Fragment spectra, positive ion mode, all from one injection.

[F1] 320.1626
strong (>30%): 70.0655 [C4H8N+] 143.1180 [C7H15N2O+]
medium (5-30%): 155.0818 [C7H11N2O2+] 86.0967 [C5H12N+] 150.0585 320.1612 [precursor] 171.1130 [C8H15N2O2+] 127.0862 [C6H11N2O+] 75.0559 [C2H7N2O+] 104.0533 173.0930 [C7H13N2O3+] 133.0325
weak (<5%): 120.0815 [C8H10N+] 166.0861 223.1084
What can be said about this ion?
Ion C16H22N3O4+, likely [M+H]+ of C16H21N3O4; structure open. Confidence 0.71. Retention time: 2.1 min.
Possible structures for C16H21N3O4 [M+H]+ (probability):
- Pro-Gly-Phe, O=C(CNC(=O)C1CCCN1)NC(Cc1ccccc1)C(=O)O (14%)
- Phe-Pro-Gly, NC(Cc1ccccc1)C(=O)N1CCCC1C(=O)NCC(=O)O (8%)
- Gly-Pro-Phe, NCC(=O)N1CCCC1C(=O)NC(Cc1ccccc1)C(=O)O (6%)
- none of these (72%)

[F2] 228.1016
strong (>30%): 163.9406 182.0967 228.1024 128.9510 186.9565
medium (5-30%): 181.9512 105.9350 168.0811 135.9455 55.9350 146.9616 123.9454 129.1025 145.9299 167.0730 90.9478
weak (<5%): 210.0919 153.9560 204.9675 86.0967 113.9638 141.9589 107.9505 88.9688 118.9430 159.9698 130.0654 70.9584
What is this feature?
Ion formula probably C14H14NO2+. This spectrum alone may not be enough to confirm it. Much of the strong signal is not assigned to this ion. Retention time: 3.8 min.

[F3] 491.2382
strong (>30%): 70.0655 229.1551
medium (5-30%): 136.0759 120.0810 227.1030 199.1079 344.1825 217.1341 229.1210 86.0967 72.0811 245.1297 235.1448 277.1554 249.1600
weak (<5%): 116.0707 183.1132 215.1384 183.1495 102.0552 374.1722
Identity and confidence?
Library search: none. No formula scored well. By mass alone: 136.0759 C8H10NO+, 120.0810 C8H10N+, 86.0967 C5H12N+, 72.0811 C4H10N+, 70.0655 C4H8N+. Often a marker: 136.0759 (tyrosine immonium), 120.0810 (phenylalanine immonium), 70.0655 (proline immonium); isomers are possible. Retention time: 4.5 min.

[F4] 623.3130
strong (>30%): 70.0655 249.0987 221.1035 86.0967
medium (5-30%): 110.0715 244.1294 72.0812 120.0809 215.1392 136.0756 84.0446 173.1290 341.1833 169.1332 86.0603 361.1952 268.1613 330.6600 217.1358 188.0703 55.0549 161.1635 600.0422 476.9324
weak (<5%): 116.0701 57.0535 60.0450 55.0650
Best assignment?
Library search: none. No formula scored well. By mass alone: 173.1290 C8H17N2O2+, 136.0756 C8H10NO+, 120.0809 C8H10N+, 110.0715 C5H8N3+, 86.0967 C5H12N+, 86.0603 C4H8NO+, 84.0446 C4H6NO+, 72.0812 C4H10N+, 70.0655 C4H8N+. Often a marker: 110.0715 (histidine immonium), 86.0967 (leucine or isoleucine immonium), 70.0655 (proline immonium); isomers are possible. Retention time: 5.2 min.

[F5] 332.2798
strong (>30%): 279.2323 [C18H31O2+]
medium (5-30%): 85.1014 [C6H13+] 113.0963 [C7H13O+] 95.0857 [C7H11+] 81.0701 [C6H9+] 109.1014 [C8H13+] 67.0547 [C5H7+] 133.1011 [C10H13+] 261.2206 107.0858 [C8H11+] 135.1169 [C10H15+] 69.0704 [C5H9+] 97.1014 [C7H13+] 123.1172 [C9H15+] 149.1326 [C11H17+] 121.1009 [C9H13+] 83.0858 [C6H11+] 153.1277 [C10H17O+] 243.2112 [C18H27+] 137.1328 [C10H17+] 57.0704 [C4H9+] 233.2273 [C17H29+]
weak (<5%): 297.2418 93.0699 [C7H9+] 125.0963 [C8H13O+] 55.0549 [C4H7+] 79.0546 167.1440 189.1123 151.1483 91.0545 119.0856 145.1016 163.1488 131.0857 97.0650
Which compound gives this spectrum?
Ion C18H38NO4+, likely [M+NH4]+ of C18H34O4; structure open. Confidence 0.95. Retention time: 9.7 min.

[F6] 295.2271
strong (>30%): 277.2165 [C18H29O2+] 67.0546 [C5H7+] 221.1179 85.0286 [C4H5O2+] 295.2280 [precursor] 81.0701 [C6H9+] 93.0699 [C7H9+] 125.0964 [C8H13O+] 97.1014 [C7H13+] 109.1014 [C8H13+] 107.0855 [C8H11+] 83.0858 [C6H11+] 121.1012 [C9H13+] 135.1169 [C10H15+]
medium (5-30%): 95.0856 [C7H11+] 189.1121 79.0544 [C6H7+] 55.0547 [C4H7+] 69.0702 [C5H9+] 133.1014 [C10H13+] 119.0855 [C9H11+] 193.1219 [C12H17O2+] 57.0703 [C4H9+] 175.1126 101.0238 [C4H5O3+] 105.0703 [C8H9+] 139.1125 [C9H15O+] 165.1281 [C11H17O+] 149.1333 [C11H17+] 147.1175 [C11H15+] 259.2067 [C18H27O+] 151.1121 [C10H15O+] 239.1293 161.1333 [C12H17+] 91.0546 [C7H7+] 99.0810 [C6H11O+]
What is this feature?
The ion is C18H31O3+. This scan alone may not settle the call. Confidence 0.98. Retention time: 10.2 min.

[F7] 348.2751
strong (>30%): 189.1123 [C9H17O4+] 125.0962 [C8H13O+] 97.1013 [C7H13+] 279.2320 95.0855 [C7H11+] 81.0702 [C6H9+] 67.0546 [C5H7+] 109.1013 [C8H13+] 171.1020 [C9H15O3+] 83.0857 [C6H11+] 107.0857 [C8H11+]
medium (5-30%): 93.0701 [C7H9+] 69.0703 [C5H9+] 55.0548 [C4H7+] 121.1014 [C9H13+] 135.1167 [C10H15+] 111.0805 [C7H11O+] 85.1014 [C6H13+] 123.1168 [C9H15+] 278.2243 [C18H30O2+•] 79.0546 [C6H7+] 105.0701 [C8H9+] 83.0495 [C5H7O+] 153.0916 [C9H13O2+] 135.0810 [C9H11O+] 155.1063 [C9H15O2+] 119.0858 [C9H11+] 173.1177 [C9H17O3+] 123.0809 [C8H11O+] 149.1326 [C11H17+] 151.1123 [C10H15O+] 137.1326 [C10H17+] 113.0962 [C7H13O+] 57.0704 [C4H9+] 147.1168 [C11H15+] 165.1276 [C11H17O+]
What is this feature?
Ion C18H38NO5+, likely [M+NH4]+ of C18H34O5; structure open. Class: Fatty Acyls. Confidence 0.83. Retention time: 10.2 min.

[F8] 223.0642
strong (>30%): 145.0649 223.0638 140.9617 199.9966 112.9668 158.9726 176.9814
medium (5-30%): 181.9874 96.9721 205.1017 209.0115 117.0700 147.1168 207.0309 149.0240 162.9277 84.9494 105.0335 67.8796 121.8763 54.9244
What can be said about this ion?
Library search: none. No formula scored well. By mass alone: 117.0700 C9H9+. Retention time: 10.6 min.

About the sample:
Species: Roseburia hominis
Acquired on: Q Exactive
Study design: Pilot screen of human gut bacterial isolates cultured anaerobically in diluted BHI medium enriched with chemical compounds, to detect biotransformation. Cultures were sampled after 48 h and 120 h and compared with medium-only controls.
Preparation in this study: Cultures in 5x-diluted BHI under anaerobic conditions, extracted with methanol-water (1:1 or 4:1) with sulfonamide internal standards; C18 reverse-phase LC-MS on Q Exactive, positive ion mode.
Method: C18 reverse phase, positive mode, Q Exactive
Time: 120 h
Setting: anaerobic culture
Extract: methanol-water (1:1)
Medium: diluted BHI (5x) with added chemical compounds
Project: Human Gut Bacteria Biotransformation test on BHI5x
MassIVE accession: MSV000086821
